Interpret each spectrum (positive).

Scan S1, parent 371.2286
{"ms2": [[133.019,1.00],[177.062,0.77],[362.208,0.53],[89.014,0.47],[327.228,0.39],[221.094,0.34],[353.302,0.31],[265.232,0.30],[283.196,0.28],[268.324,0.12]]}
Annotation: Ion formula C16H35O9+; adduct and structure open. This scan alone may not settle the call. Much of the strong signal is not assigned to this ion. Retention time: 2.4 min.

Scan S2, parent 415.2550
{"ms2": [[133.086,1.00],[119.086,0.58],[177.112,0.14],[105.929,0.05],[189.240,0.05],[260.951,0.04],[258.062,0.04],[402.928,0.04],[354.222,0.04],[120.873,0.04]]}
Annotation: [M+H]+ of C18H38O10, probably Nonaethylene glycol, OCCOCCOCCOCCOCCOCCOCCOCCOCCO. Retention time: 2.4 min.
Fragment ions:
  119.086: C9H11+
  133.086: C6H13O3+ (*CCOCCOCCO)
  177.112: C8H17O4+ (*CCOCCOCCOCCO)
Ranked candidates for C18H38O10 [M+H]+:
  0.82 Nonaethylene glycol, OCCOCCOCCOCCOCCOCCOCCOCCOCCO
  0.18 not listed

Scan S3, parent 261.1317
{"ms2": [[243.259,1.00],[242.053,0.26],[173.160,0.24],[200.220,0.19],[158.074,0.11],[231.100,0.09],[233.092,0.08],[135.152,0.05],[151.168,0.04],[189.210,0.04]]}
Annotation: Tentative composition C10H22NaO6+. This scan alone may not settle the call. Much of the strong signal is not assigned to this ion. Retention time: 2.5 min.

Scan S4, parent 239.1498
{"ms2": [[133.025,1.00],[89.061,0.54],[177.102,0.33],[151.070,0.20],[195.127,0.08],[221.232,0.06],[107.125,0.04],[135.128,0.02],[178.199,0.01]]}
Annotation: Ion formula C10H23O6+; adduct and structure open. This scan alone may not settle the call. Much of the strong signal is not assigned to this ion. Retention time: 2.5 min.

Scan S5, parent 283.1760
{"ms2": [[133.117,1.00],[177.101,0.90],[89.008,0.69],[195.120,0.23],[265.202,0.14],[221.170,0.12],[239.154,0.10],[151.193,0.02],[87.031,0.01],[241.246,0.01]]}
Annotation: Ion formula C12H27O7+; adduct and structure open. This scan alone may not settle the call. Much of the strong signal is not assigned to this ion. Retention time: 2.6 min.

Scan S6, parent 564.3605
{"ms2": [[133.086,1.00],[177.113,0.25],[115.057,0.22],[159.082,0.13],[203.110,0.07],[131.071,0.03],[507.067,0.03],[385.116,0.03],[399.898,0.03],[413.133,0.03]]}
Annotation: [M+NH4]+ of C24H50O13, probably dodecaethylene glycol, OCCOCCOCCOCCOCCOCCOCCOCCOCCOCCOCCOCCO. Likely class: Organooxygen compounds. Retention time: 2.6 min.
Fragment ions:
  133.086: C6H13O3+ (*CCOCCOCCO)
  177.113: C8H17O4+ (*CCOCCOCCOCCO)
Ranked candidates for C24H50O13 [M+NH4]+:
  0.74 dodecaethylene glycol, OCCOCCOCCOCCOCCOCCOCCOCCOCCOCCOCCOCCO
  0.26 not listed

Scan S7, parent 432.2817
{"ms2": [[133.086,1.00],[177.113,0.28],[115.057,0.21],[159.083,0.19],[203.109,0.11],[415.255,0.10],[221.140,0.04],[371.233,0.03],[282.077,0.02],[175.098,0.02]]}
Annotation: [M+NH4]+ of C18H38O10, probably Nonaethylene glycol, OCCOCCOCCOCCOCCOCCOCCOCCOCCO. Likely class: Organooxygen compounds. Retention time: 2.6 min.
Fragment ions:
  133.086: C6H13O3+ (*CCOCCOCCO)
  177.113: C8H17O4+ (*CCOCCOCCOCCO)
  415.255: C18H39O10+ (loss of NH3)
Ranked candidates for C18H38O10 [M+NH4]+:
  0.78 Nonaethylene glycol, OCCOCCOCCOCCOCCOCCOCCOCCOCCO
  0.22 not listed

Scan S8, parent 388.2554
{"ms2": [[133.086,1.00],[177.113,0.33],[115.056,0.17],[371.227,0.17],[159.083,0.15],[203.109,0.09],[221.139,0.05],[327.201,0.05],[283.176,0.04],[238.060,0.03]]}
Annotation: [M+NH4]+ of C16H34O9, probably Octaethylene glycol, OCCOCCOCCOCCOCCOCCOCCOCCO. This scan alone may not settle the call. Retention time: 2.6 min.
Fragment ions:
  133.086: C6H13O3+ (*CCOCCOCCO)
  177.113: C8H17O4+ (*CCOCCOCCOCCO)
  283.176: C12H27O7+ (*OCCOCCOCCOCCOCCOCCO)
Ranked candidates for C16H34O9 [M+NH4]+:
  0.72 Octaethylene glycol, OCCOCCOCCOCCOCCOCCOCCOCCO
  0.28 not listed

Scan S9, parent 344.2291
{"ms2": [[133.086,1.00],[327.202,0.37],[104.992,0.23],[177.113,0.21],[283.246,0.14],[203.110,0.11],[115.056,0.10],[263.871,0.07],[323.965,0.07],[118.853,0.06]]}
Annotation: Likely heptaethylene glycol, OCCOCCOCCOCCOCCOCCOCCO or a close isomer (C14H30O8, [M+NH4]+). Retention time: 2.6 min.
Fragment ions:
  133.086: C6H13O3+
  177.113: C8H17O4+
  327.202: C14H31O8+ (loss of NH3)
Ranked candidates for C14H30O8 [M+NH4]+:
  0.39 heptaethylene glycol, OCCOCCOCCOCCOCCOCCOCCO
  0.61 not listed

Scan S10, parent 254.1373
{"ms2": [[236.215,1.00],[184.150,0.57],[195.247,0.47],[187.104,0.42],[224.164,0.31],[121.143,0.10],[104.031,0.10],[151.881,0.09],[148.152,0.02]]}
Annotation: Tentative composition C11H21NNaO4+. Another ion of the same compound would help confirm this. Much of the strong signal is not assigned to this ion. Retention time: 2.7 min.

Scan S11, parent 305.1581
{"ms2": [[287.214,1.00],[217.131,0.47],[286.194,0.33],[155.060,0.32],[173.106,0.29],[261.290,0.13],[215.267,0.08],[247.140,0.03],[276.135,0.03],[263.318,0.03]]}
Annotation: Ion formula C12H26NaO7+; adduct and structure open. Another ion of the same compound would help confirm this. Much of the strong signal is not assigned to this ion. Retention time: 2.7 min.

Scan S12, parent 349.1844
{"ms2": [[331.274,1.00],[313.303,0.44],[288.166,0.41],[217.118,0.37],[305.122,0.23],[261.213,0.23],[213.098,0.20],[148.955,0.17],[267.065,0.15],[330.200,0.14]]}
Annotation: Ion formula C14H30NaO8+; adduct and structure open. Another ion of the same compound would help confirm this. Much of the strong signal is not assigned to this ion. Retention time: 2.7 min.

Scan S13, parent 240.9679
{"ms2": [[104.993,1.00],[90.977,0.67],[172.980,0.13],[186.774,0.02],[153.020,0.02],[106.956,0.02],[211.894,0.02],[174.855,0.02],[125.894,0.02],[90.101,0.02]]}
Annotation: Reads as salt cluster ion (C4H5O6Na4+). Retention time: 2.8 min.

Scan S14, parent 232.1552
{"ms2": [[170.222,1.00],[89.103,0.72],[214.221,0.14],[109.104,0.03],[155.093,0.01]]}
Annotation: Tentative composition C11H22NO4+. This scan alone may not settle the call. Much of the strong signal is not assigned to this ion. Retention time: 2.8 min.

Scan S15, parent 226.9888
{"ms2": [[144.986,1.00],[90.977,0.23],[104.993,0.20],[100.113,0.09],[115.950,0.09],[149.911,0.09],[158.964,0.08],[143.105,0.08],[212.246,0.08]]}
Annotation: Likely inorganic or metal-containing ion. Retention time: 2.8 min.

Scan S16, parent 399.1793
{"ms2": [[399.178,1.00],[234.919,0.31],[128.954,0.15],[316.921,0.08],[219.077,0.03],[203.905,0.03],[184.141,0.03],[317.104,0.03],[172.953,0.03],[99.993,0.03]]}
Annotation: Tentative composition C21H28NaO6+. This scan alone may not settle the call. Retention time: 2.8 min.

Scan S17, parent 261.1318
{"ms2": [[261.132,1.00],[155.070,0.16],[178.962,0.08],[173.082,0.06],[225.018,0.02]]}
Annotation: [M+Na]+ of C10H22O6, probably pentaethylene glycol, OCCOCCOCCOCCOCCO. Likely class: Organooxygen compounds. Another ion of the same compound would help confirm this. Retention time: 2.8 min.
Fragment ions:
  155.070: C8H11O3+
  173.082: C8H13O4+ (loss of C2H9NaO2)
  261.132: C10H22NaO6+ (precursor)

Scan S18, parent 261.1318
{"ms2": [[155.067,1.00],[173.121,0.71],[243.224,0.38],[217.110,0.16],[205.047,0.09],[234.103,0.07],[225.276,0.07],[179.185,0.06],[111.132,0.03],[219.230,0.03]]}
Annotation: Ion formula C10H22NaO6+; adduct and structure open. Another ion of the same compound would help confirm this. Much of the strong signal is not assigned to this ion. Retention time: 2.9 min.

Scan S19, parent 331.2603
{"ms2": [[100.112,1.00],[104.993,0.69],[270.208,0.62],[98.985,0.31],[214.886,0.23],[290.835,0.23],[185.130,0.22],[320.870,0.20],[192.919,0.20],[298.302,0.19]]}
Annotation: Tentative composition C17H35N2O4+. This scan alone may not settle the call. Retention time: 2.9 min.
Fragment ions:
  100.112: C6H14N+
  185.130: C9H17N2O2+
  270.208: C15H28NO3+ (loss of C2H7NO)

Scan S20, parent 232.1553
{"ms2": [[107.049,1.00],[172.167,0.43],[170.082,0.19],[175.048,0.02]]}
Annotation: Tentative composition C11H22NO4+. This scan alone may not settle the call. Retention time: 3.0 min.
Fragment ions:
  107.049: C7H7O+
  170.082: C8H12NO3+ (loss of C3H10O)

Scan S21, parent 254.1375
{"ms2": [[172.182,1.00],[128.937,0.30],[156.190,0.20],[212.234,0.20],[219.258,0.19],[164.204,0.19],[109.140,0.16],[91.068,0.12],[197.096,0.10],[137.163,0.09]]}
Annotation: Tentative composition C11H21NNaO4+. Another ion of the same compound would help confirm this. Much of the strong signal is not assigned to this ion. Retention time: 3.0 min.

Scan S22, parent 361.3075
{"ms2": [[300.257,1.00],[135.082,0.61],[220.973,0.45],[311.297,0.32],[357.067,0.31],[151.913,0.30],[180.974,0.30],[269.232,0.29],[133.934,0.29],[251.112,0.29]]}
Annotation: Tentative composition C19H41N2O4+. Another ion of the same compound would help confirm this. Retention time: 3.1 min.

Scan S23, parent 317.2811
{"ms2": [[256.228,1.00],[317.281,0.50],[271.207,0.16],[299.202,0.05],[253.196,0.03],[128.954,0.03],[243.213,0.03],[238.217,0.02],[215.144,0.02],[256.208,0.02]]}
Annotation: Tentative composition C17H37N2O3+. Another ion of the same compound would help confirm this. Retention time: 3.1 min.
Fragment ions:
  256.228: C15H30NO2+ (loss of C2H7NO)
  317.281: C17H37N2O3+ (precursor)

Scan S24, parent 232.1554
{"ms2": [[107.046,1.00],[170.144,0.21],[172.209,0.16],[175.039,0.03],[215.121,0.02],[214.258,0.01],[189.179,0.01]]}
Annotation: Tentative composition C11H22NO4+. This scan alone may not settle the call. Much of the strong signal is not assigned to this ion. Retention time: 3.2 min.

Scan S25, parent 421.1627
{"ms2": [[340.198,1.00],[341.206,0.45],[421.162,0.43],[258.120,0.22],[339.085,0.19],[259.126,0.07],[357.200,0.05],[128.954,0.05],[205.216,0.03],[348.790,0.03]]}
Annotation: Losses from the precursor: SO3 to 341.206. Candidate ion formulas, none certain: C21H29N2O3S2+ 0.10. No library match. Retention time: 3.2 min.

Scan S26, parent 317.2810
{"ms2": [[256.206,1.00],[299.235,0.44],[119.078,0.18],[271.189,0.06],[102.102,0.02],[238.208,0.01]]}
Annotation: Ion formula C17H37N2O3+; adduct and structure open. This scan alone may not settle the call. Retention time: 3.3 min.

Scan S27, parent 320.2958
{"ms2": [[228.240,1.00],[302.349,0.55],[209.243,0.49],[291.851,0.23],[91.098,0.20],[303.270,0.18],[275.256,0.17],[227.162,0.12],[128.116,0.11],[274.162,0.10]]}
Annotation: Tentative composition C21H38NO+. Much of the strong signal is not assigned to this ion. Retention time: 3.4 min.

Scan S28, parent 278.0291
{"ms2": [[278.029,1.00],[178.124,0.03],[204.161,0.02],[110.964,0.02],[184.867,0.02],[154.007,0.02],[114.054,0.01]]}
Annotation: Tentative composition C11H13NNaO2S2+. Another ion of the same compound would help confirm this. Retention time: 3.5 min.

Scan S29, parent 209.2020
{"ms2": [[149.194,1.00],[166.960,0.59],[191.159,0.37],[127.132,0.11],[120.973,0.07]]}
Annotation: Tentative composition C13H25N2+. This scan alone may not settle the call. Much of the strong signal is not assigned to this ion. Retention time: 3.5 min.

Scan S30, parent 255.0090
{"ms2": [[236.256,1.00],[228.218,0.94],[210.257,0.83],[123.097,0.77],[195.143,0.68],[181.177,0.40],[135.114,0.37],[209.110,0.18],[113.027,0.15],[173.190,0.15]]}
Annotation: Tentative composition C10H11N2S3+. This scan alone may not settle the call. Much of the strong signal is not assigned to this ion. Retention time: 3.5 min.

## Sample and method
Sample origin: Homo sapiens
MS platform: LTQ Orbitrap Velos
Time: 48 h
Strain: HEK293T
Treatment: GFP plasmid
Material: cells
Dataset: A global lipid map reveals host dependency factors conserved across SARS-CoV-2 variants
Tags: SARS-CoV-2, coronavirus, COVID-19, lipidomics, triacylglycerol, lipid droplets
